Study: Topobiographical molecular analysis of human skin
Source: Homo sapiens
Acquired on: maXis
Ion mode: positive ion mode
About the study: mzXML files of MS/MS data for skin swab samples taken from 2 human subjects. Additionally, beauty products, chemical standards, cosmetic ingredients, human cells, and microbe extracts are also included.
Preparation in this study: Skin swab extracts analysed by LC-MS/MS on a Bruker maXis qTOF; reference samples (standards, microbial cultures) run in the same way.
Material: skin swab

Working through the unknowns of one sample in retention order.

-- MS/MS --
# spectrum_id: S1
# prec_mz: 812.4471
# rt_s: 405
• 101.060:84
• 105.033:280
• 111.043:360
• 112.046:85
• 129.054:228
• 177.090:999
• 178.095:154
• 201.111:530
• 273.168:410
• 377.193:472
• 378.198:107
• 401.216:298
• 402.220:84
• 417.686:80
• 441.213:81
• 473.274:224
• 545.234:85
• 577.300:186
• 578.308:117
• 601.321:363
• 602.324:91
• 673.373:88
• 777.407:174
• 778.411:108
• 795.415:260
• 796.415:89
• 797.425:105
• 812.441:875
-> Neutral losses: NH3 to 795.415, H2O + NH3 to 777.407. Main product ions: 377.193 C21H29O6+, 273.168 C14H25O5+, 201.111 C10H17O4+, 177.090 C11H13O2+. C41H66NO15+; most likely C41H62O15 as [M+NH4]+. No structure assigned.

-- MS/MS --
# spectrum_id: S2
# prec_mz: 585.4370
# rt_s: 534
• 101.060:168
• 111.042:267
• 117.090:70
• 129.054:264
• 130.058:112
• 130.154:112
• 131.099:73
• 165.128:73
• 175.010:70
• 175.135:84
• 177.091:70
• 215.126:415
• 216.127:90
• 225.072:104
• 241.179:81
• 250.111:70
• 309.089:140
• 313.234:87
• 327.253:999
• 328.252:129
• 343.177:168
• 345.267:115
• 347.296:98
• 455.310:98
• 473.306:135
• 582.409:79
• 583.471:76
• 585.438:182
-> Tentative composition C33H61O8+. Another ion of the same compound would help confirm this.

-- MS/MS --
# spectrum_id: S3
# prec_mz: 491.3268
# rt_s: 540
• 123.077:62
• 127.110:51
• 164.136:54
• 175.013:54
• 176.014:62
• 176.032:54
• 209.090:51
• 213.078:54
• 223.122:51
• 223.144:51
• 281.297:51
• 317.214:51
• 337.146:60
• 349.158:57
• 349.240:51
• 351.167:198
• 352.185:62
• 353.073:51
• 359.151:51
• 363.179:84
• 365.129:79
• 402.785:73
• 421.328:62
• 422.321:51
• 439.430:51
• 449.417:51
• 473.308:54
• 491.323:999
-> Tentative composition C27H49NaO4P+. Another ion of the same compound would help confirm this.
